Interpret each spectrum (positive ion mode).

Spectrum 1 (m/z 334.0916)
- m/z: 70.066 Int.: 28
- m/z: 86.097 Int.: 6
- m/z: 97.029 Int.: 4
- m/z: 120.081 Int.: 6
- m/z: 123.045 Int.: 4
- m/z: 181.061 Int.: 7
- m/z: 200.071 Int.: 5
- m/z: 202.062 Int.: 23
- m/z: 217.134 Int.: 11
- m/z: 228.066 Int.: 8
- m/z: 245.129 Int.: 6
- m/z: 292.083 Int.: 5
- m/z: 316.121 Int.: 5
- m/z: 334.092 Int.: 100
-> Reads as metal adduct ion. Estimated probability 0.57. Elutes at 6.7 min.

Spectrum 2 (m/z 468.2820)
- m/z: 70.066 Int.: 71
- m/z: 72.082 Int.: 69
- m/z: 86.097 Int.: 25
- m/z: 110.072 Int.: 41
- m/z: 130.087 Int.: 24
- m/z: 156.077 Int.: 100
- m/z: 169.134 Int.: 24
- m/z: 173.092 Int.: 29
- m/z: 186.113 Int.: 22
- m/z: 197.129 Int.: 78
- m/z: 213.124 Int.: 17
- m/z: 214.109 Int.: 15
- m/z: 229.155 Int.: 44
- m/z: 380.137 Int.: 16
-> Tentative composition C22H38N5O6+. This ion alone may not settle the call. Estimated probability 0.88. Elutes at 6.7 min.
Assigned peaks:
70.066: C4H8N+
72.082: C4H10N+
86.097: C5H12N+
110.072: C5H8N3+
130.087: C6H12NO2+
156.077: C6H10N3O2+
169.134: C9H17N2O+
173.092: C7H13N2O3+
186.113: C9H16NO3+
197.129: C10H17N2O2+
213.124: C10H17N2O3+
214.109: C10H16NO4+
229.155: C11H21N2O3+

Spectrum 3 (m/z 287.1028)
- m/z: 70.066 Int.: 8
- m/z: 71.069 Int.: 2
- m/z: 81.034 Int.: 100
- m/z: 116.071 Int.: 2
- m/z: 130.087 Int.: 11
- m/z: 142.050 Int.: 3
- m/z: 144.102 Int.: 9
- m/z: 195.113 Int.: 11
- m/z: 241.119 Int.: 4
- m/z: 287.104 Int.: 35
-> Tentative composition C15H15N2O4+. Estimated probability 0.80. Elutes at 6.7 min.
Assigned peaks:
70.066: C4H8N+
81.034: C5H5O+
287.104: C15H15N2O4+ precursor

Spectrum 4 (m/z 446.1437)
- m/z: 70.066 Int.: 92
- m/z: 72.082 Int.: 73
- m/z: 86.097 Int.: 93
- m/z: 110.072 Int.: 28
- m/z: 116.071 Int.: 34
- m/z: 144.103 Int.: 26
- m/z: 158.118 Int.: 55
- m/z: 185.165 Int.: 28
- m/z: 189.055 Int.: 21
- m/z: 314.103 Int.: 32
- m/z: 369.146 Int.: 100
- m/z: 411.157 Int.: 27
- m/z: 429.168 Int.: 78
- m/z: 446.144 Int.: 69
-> Losses from the precursor: C5H8O4 to 314.103. Small ions: 158.118 C8H16NO2+, 144.103 C7H14NO2+, 116.071 C5H10NO2+, 110.072 C5H8N3+, 86.097 C5H12N+, 72.082 C4H10N+, 70.066 C4H8N+. Ranked ion formulas (unconfirmed): C21H21N5NaO5+, score 0.20. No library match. Elutes at 6.7 min.

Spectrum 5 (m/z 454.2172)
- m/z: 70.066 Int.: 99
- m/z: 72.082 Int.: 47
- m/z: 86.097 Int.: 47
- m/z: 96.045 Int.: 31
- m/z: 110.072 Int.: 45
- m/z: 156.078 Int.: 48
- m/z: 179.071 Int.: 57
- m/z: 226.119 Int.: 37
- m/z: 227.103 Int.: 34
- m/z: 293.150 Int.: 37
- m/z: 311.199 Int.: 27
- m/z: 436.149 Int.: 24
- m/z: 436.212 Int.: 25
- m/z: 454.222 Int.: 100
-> Small ions: 156.078 C6H10N3O2+, 110.072 C5H8N3+, 96.045 C5H6NO+, 86.097 C5H12N+, 72.082 C4H10N+, 70.066 C4H8N+. Formula: undetermined. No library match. Elutes at 6.7 min.

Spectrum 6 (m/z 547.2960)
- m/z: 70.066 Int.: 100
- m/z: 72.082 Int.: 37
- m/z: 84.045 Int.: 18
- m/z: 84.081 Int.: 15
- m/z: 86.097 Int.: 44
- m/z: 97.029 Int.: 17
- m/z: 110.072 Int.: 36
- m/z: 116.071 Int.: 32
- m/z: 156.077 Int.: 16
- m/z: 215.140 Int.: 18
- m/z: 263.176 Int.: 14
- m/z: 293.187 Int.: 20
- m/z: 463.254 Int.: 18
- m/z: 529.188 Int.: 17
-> Small ions: 156.077 C6H10N3O2+, 116.071 C5H10NO2+, 110.072 C5H8N3+, 97.029 C5H5O2+, 86.097 C5H12N+, 84.081 C5H10N+, 84.045 C4H6NO+, 72.082 C4H10N+, 70.066 C4H8N+. Formula: undetermined. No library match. Elutes at 6.6 min.

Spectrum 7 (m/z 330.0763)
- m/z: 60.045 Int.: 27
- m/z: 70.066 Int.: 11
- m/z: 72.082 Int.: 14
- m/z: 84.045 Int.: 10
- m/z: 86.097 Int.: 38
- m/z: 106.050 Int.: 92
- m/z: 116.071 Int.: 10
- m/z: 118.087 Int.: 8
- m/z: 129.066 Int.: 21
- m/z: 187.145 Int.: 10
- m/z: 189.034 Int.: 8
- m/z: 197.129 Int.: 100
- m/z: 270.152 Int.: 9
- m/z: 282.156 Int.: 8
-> Small ions: 129.066 C5H9N2O2+, 118.087 C5H12NO2+, 116.071 C5H10NO2+, 106.050 C3H8NO3+, 86.097 C5H12N+, 84.045 C4H6NO+, 72.082 C4H10N+, 70.066 C4H8N+, 60.045 C2H6NO+. Formula: undetermined. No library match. Elutes at 6.6 min.

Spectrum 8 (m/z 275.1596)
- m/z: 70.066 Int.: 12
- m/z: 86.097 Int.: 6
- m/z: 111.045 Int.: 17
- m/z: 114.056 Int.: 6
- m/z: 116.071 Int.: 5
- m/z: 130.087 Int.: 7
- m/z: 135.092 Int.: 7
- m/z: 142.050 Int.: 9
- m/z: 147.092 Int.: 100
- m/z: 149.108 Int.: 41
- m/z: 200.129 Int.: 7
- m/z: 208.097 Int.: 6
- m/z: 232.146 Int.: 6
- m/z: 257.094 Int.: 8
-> Likely formula C12H22N2O5 ([M+H]+, ion C12H23N2O5+). This scan alone may not settle the call. Estimated probability 0.79. Elutes at 6.7 min.
Assigned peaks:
70.066: C4H8N+
86.097: C5H12N+
111.045: C6H7O2+
114.056: C5H8NO2+
116.071: C5H10NO2+
130.087: C6H12NO2+
135.092: C8H11N2+
142.050: C6H8NO3+
147.092: C9H11N2+
149.108: C9H13N2+
200.129: C10H18NO3+
208.097: C11H14NO3+

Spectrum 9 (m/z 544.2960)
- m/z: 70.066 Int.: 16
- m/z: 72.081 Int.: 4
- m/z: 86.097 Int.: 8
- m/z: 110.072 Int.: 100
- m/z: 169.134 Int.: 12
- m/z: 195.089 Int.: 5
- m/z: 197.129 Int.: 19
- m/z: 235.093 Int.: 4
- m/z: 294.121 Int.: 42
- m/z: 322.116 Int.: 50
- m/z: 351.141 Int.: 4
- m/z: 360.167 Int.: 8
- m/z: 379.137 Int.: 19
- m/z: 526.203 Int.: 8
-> Small ions: 169.134 C9H17N2O+, 110.072 C5H8N3+, 86.097 C5H12N+, 70.066 C4H8N+. Formula: undetermined. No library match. Elutes at 6.6 min.

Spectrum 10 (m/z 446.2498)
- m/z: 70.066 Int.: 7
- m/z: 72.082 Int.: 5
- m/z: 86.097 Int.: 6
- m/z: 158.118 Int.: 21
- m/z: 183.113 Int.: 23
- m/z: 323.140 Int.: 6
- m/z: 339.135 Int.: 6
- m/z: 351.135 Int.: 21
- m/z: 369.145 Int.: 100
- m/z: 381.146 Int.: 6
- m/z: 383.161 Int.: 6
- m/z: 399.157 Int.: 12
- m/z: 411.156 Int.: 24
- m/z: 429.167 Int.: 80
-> Small ions: 158.118 C8H16NO2+, 86.097 C5H12N+, 72.082 C4H10N+, 70.066 C4H8N+. Formula: undetermined. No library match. Elutes at 6.6 min.

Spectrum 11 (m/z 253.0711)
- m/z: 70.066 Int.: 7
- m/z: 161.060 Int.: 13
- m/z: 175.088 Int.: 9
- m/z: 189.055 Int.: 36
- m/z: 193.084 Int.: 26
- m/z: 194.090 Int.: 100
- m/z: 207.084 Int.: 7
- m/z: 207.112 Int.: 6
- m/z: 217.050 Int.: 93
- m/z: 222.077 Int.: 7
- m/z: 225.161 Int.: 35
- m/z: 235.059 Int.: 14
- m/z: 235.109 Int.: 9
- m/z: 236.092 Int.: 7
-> Likely formula C12H12O6 ([M+H]+, ion C12H13O6+). Elutes at 6.7 min.

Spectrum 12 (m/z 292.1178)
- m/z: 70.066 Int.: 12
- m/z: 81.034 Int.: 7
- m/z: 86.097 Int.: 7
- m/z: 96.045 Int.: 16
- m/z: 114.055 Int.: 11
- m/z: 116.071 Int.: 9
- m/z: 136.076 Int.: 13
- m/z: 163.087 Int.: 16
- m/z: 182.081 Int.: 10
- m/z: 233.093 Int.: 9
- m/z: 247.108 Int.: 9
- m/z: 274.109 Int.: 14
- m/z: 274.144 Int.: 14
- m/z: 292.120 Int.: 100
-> Tentative composition C15H18NO5+. This scan alone may not settle the call. Estimated probability 0.89. Elutes at 6.7 min.
Assigned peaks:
70.066: C4H8N+
81.034: C5H5O+
86.097: C5H12N+
96.045: C5H6NO+
114.055: C5H8NO2+
116.071: C5H10NO2+
136.076: C8H10NO+
182.081: C9H12NO3+
274.109: C15H16NO4+
292.120: C15H18NO5+ precursor

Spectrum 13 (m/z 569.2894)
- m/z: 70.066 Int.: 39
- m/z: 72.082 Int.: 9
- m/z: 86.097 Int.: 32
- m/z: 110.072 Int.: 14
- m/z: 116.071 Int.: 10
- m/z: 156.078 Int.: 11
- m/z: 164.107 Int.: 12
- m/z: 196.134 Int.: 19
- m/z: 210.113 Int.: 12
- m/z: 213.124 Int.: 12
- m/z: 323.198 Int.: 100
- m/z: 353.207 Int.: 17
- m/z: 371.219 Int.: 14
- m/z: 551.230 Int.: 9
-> Small ions: 156.078 C6H10N3O2+, 116.071 C5H10NO2+, 110.072 C5H8N3+, 86.097 C5H12N+, 72.082 C4H10N+, 70.066 C4H8N+. Formula: undetermined. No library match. Elutes at 6.7 min.

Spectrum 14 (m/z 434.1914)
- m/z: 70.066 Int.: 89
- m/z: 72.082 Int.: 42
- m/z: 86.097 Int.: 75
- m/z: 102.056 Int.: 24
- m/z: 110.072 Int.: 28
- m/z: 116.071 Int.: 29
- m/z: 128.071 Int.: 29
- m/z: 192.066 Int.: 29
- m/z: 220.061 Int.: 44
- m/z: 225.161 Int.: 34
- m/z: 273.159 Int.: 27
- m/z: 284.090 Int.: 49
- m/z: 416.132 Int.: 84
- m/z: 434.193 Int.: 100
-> Small ions: 128.071 C6H10NO2+, 116.071 C5H10NO2+, 110.072 C5H8N3+, 102.056 C4H8NO2+, 86.097 C5H12N+, 72.082 C4H10N+, 70.066 C4H8N+. Formula: undetermined. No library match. Elutes at 6.6 min.

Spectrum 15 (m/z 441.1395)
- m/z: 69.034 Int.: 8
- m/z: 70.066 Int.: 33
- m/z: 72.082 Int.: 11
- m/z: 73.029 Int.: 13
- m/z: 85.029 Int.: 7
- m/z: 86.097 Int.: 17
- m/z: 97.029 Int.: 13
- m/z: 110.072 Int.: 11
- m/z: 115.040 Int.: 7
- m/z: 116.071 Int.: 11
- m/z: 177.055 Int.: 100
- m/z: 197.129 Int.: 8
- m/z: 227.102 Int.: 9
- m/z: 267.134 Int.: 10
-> Small ions: 116.071 C5H10NO2+, 115.040 C5H7O3+, 110.072 C5H8N3+, 97.029 C5H5O2+, 86.097 C5H12N+, 85.029 C4H5O2+, 73.029 C3H5O2+, 72.082 C4H10N+, 70.066 C4H8N+, 69.034 C4H5O+. Formula: undetermined. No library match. Elutes at 6.7 min.

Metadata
Source given for the study: cereal vinegar sediment (food)
MS platform: Q Exactive HF-X
This injection: method: positive mode, HSS T3, Q Exactive HF-X; material: cereal vinegar sediment; extract: 80% methanol
Study: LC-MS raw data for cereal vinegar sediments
